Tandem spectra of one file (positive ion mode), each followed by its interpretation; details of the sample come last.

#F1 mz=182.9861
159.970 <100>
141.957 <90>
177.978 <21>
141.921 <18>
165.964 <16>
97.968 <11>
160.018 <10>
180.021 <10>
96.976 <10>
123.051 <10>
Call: Reads as inorganic or metal-containing ion. This scan alone may not settle the call. RT = 5.5 min

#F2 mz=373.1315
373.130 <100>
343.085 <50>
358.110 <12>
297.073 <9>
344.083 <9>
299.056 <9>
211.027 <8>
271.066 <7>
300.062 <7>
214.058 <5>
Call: Composition C20H21O7+; not identified further. This scan alone may not settle the call. RT = 5.7 min

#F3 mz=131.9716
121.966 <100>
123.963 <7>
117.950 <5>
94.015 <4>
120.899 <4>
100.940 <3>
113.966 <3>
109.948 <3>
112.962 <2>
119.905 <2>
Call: Reads as inorganic or metal-containing ion. RT = 7.4 min

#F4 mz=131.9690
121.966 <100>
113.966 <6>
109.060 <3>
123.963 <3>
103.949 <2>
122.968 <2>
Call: Reads as inorganic or metal-containing ion. RT = 8.0 min

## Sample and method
Sample origin: Citrus sinensis
Acquired on: maXis 4G
Study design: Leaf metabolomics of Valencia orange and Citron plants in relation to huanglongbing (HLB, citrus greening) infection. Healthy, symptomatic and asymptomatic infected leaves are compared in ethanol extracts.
Extract: ethanol
Material: leaf
Strain: Valencia orange
Project: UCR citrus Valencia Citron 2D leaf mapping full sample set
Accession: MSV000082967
